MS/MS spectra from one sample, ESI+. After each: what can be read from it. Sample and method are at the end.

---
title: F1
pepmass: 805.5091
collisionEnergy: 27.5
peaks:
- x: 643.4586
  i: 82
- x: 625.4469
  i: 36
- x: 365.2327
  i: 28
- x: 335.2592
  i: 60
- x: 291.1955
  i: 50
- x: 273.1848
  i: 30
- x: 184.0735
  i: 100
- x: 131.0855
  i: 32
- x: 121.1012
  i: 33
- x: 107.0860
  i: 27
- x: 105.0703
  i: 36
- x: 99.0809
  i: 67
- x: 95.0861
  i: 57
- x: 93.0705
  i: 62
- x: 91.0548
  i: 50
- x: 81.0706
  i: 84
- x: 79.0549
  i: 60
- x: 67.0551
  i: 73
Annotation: Neutral losses: C6H10O5 to 643.4586, C6H12O6 to 625.4469. Fragments with one fitting formula: 131.0855 C10H11+, 121.1012 C9H13+, 107.0860 C8H11+, 105.0703 C8H9+, 99.0809 C6H11O+, 95.0861 C7H11+, 93.0705 C7H9+, 91.0548 C7H7+, 81.0706 C6H9+, 79.0549 C6H7+.

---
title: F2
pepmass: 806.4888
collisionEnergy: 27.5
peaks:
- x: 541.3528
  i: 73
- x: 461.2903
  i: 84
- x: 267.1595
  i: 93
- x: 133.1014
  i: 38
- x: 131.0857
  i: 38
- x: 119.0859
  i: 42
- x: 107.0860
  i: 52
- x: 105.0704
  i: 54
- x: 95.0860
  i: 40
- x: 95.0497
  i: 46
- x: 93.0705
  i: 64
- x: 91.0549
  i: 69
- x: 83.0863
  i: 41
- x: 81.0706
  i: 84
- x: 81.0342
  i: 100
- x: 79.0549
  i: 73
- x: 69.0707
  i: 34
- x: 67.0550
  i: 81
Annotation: Fragments with one fitting formula: 133.1014 C10H13+, 131.0857 C10H11+, 119.0859 C9H11+, 107.0860 C8H11+, 105.0704 C8H9+, 95.0860 C7H11+, 95.0497 C6H7O+, 93.0705 C7H9+, 91.0549 C7H7+, 83.0863 C6H11+, 81.0706 C6H9+, 81.0342 C5H5O+, 79.0549 C6H7+.

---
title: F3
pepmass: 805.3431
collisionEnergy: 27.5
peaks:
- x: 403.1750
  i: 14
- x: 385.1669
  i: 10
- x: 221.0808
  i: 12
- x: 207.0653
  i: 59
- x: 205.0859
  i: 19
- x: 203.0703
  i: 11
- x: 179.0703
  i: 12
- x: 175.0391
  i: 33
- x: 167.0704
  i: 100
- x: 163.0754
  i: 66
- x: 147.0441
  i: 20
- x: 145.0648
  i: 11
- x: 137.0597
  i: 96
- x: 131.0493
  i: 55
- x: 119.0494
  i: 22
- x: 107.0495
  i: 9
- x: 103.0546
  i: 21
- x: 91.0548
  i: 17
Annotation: Tentative composition C44H53O14+.
Peak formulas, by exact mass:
403.1750 = C22H27O7+
385.1669 = C22H25O6+
221.0808 = C12H13O4+
207.0653 = C11H11O4+
205.0859 = C12H13O3+
203.0703 = C12H11O3+
179.0703 = C10H11O3+
175.0391 = C10H7O3+
167.0704 = C9H11O3+
163.0754 = C10H11O2+
147.0441 = C9H7O2+
145.0648 = C10H9O+
137.0597 = C8H9O2+
131.0493 = C9H7O+
119.0494 = C8H7O+
107.0495 = C7H7O+
103.0546 = C8H7+
91.0548 = C7H7+

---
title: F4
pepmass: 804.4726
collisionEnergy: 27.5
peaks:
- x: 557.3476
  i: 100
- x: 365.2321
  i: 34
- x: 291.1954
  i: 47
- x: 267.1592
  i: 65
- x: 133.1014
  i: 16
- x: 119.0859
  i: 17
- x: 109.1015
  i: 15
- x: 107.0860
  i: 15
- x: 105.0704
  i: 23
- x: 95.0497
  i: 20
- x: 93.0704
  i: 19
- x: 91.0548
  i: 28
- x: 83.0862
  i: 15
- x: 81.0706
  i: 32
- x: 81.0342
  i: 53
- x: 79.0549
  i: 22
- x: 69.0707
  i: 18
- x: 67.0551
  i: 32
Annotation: Fragments with one fitting formula: 133.1014 C10H13+, 119.0859 C9H11+, 109.1015 C8H13+, 107.0860 C8H11+, 105.0704 C8H9+, 95.0497 C6H7O+, 93.0704 C7H9+, 91.0548 C7H7+, 83.0862 C6H11+, 81.0706 C6H9+, 81.0342 C5H5O+, 79.0549 C6H7+.

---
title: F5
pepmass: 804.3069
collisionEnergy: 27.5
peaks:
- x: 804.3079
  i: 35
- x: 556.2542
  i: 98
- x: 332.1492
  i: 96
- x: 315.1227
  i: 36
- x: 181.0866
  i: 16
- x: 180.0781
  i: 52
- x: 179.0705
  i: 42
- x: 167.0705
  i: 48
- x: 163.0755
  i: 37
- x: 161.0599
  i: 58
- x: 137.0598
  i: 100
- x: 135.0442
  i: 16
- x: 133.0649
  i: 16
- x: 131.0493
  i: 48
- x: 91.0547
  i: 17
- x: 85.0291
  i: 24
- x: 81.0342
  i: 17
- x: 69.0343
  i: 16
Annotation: Fragments with one fitting formula: 91.0547 C7H7+, 85.0291 C4H5O2+, 81.0342 C5H5O+.

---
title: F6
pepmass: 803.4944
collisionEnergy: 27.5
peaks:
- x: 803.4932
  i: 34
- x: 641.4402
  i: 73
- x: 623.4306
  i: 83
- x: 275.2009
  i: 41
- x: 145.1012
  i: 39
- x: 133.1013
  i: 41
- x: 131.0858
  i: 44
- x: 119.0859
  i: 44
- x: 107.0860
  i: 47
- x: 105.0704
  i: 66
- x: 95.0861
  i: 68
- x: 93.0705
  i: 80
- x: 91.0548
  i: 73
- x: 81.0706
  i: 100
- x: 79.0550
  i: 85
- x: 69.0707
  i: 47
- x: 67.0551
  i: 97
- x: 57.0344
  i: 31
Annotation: Neutral losses: C6H12O6 to 623.4306. Fragments with one fitting formula: 145.1012 C11H13+, 133.1013 C10H13+, 131.0858 C10H11+, 119.0859 C9H11+, 107.0860 C8H11+, 105.0704 C8H9+, 95.0861 C7H11+, 93.0705 C7H9+, 91.0548 C7H7+, 81.0706 C6H9+, 79.0550 C6H7+.

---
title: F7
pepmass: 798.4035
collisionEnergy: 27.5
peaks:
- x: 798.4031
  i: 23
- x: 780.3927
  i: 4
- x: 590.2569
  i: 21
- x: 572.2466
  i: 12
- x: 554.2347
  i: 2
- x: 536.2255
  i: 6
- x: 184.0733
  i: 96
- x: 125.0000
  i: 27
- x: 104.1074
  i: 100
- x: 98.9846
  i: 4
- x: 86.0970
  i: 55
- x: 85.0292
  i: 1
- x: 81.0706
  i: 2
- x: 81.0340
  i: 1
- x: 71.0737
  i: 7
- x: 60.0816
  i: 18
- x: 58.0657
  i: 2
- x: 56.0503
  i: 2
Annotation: Fragments with one fitting formula: 104.1074 C5H14NO+, 86.0970 C5H12N+.

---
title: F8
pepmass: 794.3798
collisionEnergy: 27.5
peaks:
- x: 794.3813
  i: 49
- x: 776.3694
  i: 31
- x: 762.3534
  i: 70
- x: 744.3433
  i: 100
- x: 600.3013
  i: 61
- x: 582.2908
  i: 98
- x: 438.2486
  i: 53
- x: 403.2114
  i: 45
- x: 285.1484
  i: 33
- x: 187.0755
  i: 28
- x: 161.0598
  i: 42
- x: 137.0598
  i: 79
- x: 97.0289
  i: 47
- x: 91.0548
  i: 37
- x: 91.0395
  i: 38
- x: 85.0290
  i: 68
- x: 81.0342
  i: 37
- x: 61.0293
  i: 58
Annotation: Neutral losses: H2O to 776.3694, CH4O to 762.3534. Fragments with one fitting formula: 97.0289 C5H5O2+, 91.0548 C7H7+, 91.0395 C3H7O3+, 85.0290 C4H5O2+, 81.0342 C5H5O+.

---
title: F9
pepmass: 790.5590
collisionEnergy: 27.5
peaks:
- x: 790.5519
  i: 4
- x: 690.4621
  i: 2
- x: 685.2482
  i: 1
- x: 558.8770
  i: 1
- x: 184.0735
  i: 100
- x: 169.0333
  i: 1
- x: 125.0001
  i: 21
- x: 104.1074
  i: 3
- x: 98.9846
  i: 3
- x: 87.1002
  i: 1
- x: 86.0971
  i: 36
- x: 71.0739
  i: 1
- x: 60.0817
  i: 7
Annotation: Tentatively the lipid PC 34:2;O2 (C42H80NO10P, [M+H]+).
Peak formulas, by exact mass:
790.5519 = C42H81NO10P+ precursor
184.0735 = C5H15NO4P+
125.0001 = C2H6O4P+
86.0971 = C5H12N+
60.0817 = C3H10N+

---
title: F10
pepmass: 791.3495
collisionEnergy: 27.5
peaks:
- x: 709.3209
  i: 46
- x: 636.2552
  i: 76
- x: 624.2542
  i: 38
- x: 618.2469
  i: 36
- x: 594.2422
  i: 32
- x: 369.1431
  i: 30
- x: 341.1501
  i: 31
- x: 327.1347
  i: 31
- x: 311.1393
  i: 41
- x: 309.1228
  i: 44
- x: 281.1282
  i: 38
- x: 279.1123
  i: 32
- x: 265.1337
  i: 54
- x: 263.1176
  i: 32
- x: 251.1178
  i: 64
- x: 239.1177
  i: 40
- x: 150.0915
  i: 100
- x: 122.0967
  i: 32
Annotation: Fragments with one fitting formula: 150.0915 C9H12NO+, 122.0967 C8H12N+.

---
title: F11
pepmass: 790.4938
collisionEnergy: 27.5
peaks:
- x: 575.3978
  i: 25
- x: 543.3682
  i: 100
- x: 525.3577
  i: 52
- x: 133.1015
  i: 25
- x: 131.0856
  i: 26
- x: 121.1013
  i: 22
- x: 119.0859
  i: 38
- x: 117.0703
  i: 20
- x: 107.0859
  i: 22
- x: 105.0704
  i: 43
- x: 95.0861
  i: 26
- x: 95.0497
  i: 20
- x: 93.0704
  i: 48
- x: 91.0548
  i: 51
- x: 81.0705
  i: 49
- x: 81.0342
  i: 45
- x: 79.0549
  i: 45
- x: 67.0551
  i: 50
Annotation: Fragments with one fitting formula: 133.1015 C10H13+, 131.0856 C10H11+, 121.1013 C9H13+, 119.0859 C9H11+, 117.0703 C9H9+, 107.0859 C8H11+, 105.0704 C8H9+, 95.0861 C7H11+, 95.0497 C6H7O+, 93.0704 C7H9+, 91.0548 C7H7+, 81.0705 C6H9+, 81.0342 C5H5O+, 79.0549 C6H7+. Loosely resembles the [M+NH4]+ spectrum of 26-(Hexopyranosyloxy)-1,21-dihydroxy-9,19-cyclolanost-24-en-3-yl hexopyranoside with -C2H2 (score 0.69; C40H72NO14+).

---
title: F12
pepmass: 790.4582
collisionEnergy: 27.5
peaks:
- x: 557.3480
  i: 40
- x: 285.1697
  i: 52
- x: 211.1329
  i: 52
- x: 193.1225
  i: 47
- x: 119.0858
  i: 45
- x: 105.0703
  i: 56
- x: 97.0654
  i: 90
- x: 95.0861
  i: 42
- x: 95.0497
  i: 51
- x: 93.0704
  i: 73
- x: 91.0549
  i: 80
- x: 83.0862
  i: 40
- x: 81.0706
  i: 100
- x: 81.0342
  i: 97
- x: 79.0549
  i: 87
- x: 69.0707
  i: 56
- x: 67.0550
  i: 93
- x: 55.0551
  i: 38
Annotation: Fragments with one fitting formula: 119.0858 C9H11+, 105.0703 C8H9+, 97.0654 C6H9O+, 95.0861 C7H11+, 95.0497 C6H7O+, 93.0704 C7H9+, 91.0549 C7H7+, 83.0862 C6H11+, 81.0706 C6H9+, 81.0342 C5H5O+, 79.0549 C6H7+.

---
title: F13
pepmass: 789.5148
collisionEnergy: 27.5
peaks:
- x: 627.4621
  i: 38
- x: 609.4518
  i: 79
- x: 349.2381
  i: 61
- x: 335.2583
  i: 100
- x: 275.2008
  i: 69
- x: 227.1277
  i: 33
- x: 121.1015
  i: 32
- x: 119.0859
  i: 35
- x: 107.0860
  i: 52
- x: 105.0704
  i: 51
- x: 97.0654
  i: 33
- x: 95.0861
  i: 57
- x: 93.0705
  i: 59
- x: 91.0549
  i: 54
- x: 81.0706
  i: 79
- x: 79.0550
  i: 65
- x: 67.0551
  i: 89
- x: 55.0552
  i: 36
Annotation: Neutral losses: C6H10O5 to 627.4621, C6H12O6 to 609.4518. Fragments with one fitting formula: 121.1015 C9H13+, 119.0859 C9H11+, 107.0860 C8H11+, 105.0704 C8H9+, 97.0654 C6H9O+, 95.0861 C7H11+, 93.0705 C7H9+, 91.0549 C7H7+, 81.0706 C6H9+, 79.0550 C6H7+.

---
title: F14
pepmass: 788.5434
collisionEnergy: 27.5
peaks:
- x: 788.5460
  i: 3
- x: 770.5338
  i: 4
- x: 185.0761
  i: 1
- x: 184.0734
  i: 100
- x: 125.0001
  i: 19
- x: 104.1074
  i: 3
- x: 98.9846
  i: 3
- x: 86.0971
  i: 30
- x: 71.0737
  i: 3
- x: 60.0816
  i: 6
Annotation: Likely the lipid PS 36:2 (C42H78NO10P, [M+H]+).
Peak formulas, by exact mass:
788.5460 = C42H79NO10P+ precursor
184.0734 = C5H15NO4P+
125.0001 = C2H6O4P+
86.0971 = C5H12N+
60.0816 = C3H10N+

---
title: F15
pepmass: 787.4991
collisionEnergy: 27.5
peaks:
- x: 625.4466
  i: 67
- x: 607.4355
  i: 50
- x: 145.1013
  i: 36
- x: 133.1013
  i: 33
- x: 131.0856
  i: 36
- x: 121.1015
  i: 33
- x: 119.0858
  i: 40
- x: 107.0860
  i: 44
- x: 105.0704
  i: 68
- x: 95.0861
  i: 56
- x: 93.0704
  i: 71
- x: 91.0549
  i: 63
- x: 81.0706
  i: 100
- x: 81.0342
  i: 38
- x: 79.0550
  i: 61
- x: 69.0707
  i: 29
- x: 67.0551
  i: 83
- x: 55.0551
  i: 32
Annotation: Neutral losses: C6H10O5 to 625.4466, C6H12O6 to 607.4355. Fragments with one fitting formula: 145.1013 C11H13+, 133.1013 C10H13+, 131.0856 C10H11+, 121.1015 C9H13+, 119.0858 C9H11+, 107.0860 C8H11+, 105.0704 C8H9+, 95.0861 C7H11+, 93.0704 C7H9+, 91.0549 C7H7+, 81.0706 C6H9+, 81.0342 C5H5O+, 79.0550 C6H7+.

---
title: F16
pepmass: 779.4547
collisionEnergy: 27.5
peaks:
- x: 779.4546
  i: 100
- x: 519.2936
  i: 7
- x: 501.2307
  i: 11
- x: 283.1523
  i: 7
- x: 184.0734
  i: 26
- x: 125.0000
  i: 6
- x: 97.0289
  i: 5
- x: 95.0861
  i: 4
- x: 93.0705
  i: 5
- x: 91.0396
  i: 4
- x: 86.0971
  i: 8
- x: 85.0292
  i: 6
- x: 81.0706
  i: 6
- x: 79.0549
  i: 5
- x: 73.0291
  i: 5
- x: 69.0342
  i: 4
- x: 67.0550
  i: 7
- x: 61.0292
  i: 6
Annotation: Fragments with one fitting formula: 97.0289 C5H5O2+, 95.0861 C7H11+, 93.0705 C7H9+, 91.0396 C3H7O3+, 86.0971 C5H12N+, 85.0292 C4H5O2+, 81.0706 C6H9+, 79.0549 C6H7+, 73.0291 C3H5O2+, 69.0342 C4H5O+.

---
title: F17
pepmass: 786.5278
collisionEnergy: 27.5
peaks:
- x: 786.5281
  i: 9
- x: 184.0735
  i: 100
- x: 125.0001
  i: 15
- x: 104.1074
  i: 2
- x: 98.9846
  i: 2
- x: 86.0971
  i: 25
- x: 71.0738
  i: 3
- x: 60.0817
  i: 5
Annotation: Likely the lipid PC 34:4;O2 (C42H76NO10P, [M+H]+).
Peak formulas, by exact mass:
786.5281 = C42H77NO10P+ precursor
184.0735 = C5H15NO4P+
125.0001 = C2H6O4P+
86.0971 = C5H12N+
60.0817 = C3H10N+

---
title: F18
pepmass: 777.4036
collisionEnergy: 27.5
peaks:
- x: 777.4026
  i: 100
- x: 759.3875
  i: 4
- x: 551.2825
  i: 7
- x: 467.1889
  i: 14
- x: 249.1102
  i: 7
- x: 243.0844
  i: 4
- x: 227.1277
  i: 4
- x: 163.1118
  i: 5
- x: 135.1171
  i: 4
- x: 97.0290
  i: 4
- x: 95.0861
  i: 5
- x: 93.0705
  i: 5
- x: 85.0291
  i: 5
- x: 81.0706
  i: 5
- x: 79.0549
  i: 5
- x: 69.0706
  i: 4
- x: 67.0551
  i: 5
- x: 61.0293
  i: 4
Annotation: Fragments with one fitting formula: 163.1118 C11H15O+, 135.1171 C10H15+, 97.0290 C5H5O2+, 95.0861 C7H11+, 93.0705 C7H9+, 85.0291 C4H5O2+, 81.0706 C6H9+, 79.0549 C6H7+, 69.0706 C5H9+.

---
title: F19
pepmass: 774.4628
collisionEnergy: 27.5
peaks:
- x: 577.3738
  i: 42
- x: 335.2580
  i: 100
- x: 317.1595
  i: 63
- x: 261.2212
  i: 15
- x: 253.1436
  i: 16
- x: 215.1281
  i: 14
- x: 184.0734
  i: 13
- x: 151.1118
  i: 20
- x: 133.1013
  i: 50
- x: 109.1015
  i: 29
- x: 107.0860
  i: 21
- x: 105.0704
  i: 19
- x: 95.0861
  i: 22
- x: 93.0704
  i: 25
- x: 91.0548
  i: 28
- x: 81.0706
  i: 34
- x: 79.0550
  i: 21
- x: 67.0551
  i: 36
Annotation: C39H68NO14+; most likely C39H64O14 as [M+NH4]+. No structure assigned.
Peak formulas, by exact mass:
577.3738 = C33H53O8+ loss of C6H15NO6
335.2580 = C21H35O3+
317.1595 = C15H25O7+
261.2212 = C18H29O+
253.1436 = C14H21O4+
215.1281 = C11H19O4+
184.0734 = C9H12O4+•
151.1118 = C10H15O+
133.1013 = C10H13+
109.1015 = C8H13+
107.0860 = C8H11+
105.0704 = C8H9+
95.0861 = C7H11+
93.0704 = C7H9+
91.0548 = C7H7+
81.0706 = C6H9+
79.0550 = C6H7+
67.0551 = C5H7+

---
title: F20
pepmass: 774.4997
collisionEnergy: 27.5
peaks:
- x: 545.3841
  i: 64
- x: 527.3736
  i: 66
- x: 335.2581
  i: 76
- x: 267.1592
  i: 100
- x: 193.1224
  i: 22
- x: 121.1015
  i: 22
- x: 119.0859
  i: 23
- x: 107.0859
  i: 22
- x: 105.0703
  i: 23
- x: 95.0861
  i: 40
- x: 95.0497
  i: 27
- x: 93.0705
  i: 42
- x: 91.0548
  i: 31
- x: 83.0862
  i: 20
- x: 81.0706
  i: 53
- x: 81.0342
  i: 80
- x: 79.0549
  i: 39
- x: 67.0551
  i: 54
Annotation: Fragments with one fitting formula: 121.1015 C9H13+, 119.0859 C9H11+, 107.0859 C8H11+, 105.0703 C8H9+, 95.0861 C7H11+, 95.0497 C6H7O+, 93.0705 C7H9+, 91.0548 C7H7+, 83.0862 C6H11+, 81.0706 C6H9+, 81.0342 C5H5O+, 79.0549 C6H7+.

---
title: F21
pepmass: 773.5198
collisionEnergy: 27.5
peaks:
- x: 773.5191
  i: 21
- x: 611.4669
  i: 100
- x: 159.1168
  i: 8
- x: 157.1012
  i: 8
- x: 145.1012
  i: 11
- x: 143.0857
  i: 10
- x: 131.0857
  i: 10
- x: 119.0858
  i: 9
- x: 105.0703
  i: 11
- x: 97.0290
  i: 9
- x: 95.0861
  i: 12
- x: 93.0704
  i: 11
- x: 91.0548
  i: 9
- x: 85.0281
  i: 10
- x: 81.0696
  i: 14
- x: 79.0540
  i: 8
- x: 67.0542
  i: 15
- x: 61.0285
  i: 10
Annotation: Neutral losses: C6H10O5 to 611.4669. Fragments with one fitting formula: 159.1168 C12H15+, 157.1012 C12H13+, 145.1012 C11H13+, 143.0857 C11H11+, 131.0857 C10H11+, 119.0858 C9H11+, 105.0703 C8H9+, 97.0290 C5H5O2+, 95.0861 C7H11+, 93.0704 C7H9+, 91.0548 C7H7+, 85.0281 C4H5O2+, 81.0696 C6H9+, 79.0540 C6H7+, 67.0542 C5H7+, 61.0285 C2H5O2+.

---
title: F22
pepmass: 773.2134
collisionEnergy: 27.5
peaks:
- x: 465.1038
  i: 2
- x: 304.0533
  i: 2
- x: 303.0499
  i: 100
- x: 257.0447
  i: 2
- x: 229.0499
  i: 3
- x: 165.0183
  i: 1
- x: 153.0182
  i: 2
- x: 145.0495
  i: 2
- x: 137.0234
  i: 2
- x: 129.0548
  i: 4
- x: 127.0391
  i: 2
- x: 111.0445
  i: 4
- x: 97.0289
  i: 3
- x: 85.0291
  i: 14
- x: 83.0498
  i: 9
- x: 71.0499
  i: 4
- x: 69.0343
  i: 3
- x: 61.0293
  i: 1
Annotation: C33H41O21+; most likely C33H40O21 as [M+H]+. No structure assigned.
Candidates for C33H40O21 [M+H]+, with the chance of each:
CC1OC(OC2C(Oc3c(-c4ccc(O)c(O)c4)oc4cc(OC5OC(CO)C(O)C(O)C5O)cc(O)c4c3=O)OC(CO)C(O)C2O)C(O)C(O)C1O, p=8%
CC1OC(OCC2OC(Oc3c(-c4ccc(O)cc4)oc4cc(O)c(OC5OC(CO)C(O)C(O)C5O)c(O)c4c3=O)C(O)C(O)C2O)C(O)C(O)C1O, p=4%
CC1OC(OCC2OC(Oc3cc(O)c4c(=O)c(OC5OC(CO)C(O)C(O)C5O)c(-c5ccc(O)c(O)c5)oc4c3)C(O)C(O)C2O)C(O)C(O)C1O, p=3%
none of these, p=85%
Peak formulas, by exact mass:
303.0499 = C15H11O7+
129.0548 = C6H9O3+
85.0291 = C4H5O2+
83.0498 = C5H7O+

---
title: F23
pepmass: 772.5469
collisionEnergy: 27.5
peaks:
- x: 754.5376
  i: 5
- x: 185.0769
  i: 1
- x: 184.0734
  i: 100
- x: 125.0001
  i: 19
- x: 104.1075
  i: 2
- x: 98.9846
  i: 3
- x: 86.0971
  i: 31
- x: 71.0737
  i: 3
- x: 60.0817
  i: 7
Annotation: Likely the lipid PC 34:3;O (C42H78NO9P, [M+H]+).
Peak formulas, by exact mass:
754.5376 = C42H77NO8P+ loss of H2O
184.0734 = C5H15NO4P+
125.0001 = C2H6O4P+
86.0971 = C5H12N+
60.0817 = C3H10N+

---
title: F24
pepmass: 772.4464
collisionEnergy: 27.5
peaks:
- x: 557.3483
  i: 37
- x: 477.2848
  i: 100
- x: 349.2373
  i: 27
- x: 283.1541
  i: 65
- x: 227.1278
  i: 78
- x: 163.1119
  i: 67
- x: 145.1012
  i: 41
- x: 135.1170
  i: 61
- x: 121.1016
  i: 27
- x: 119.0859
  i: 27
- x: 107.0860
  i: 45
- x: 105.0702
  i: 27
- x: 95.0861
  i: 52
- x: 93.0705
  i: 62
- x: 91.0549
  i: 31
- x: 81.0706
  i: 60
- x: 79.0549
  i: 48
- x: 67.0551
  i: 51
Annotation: C39H66NO14+; most likely C39H62O14 as [M+NH4]+. No structure assigned.
Peak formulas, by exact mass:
477.2848 = C27H41O7+
349.2373 = C21H33O4+
283.1541 = C15H23O5+
227.1278 = C12H19O4+
163.1119 = C11H15O+
145.1012 = C11H13+
135.1170 = C10H15+
121.1016 = C9H13+
119.0859 = C9H11+
107.0860 = C8H11+
105.0702 = C8H9+
95.0861 = C7H11+
93.0705 = C7H9+
91.0549 = C7H7+
81.0706 = C6H9+
79.0549 = C6H7+
67.0551 = C5H7+

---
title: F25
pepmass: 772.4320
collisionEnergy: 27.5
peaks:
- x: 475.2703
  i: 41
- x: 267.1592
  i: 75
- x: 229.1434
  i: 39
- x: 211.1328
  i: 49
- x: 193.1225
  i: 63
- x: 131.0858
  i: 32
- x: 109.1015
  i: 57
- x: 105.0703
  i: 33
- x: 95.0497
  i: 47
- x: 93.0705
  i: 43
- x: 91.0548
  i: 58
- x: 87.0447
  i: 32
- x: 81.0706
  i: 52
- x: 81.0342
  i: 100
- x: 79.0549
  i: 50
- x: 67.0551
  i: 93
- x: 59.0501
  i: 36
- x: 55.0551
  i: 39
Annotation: Fragments with one fitting formula: 131.0858 C10H11+, 109.1015 C8H13+, 105.0703 C8H9+, 95.0497 C6H7O+, 93.0705 C7H9+, 91.0548 C7H7+, 87.0447 C4H7O2+, 81.0706 C6H9+, 81.0342 C5H5O+, 79.0549 C6H7+.

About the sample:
Source given for the study: Musa balbisiana
Instrument: Q Exactive
Project: Reference metabolome of Musa balbisiana, several tissues, redundant spectra removed
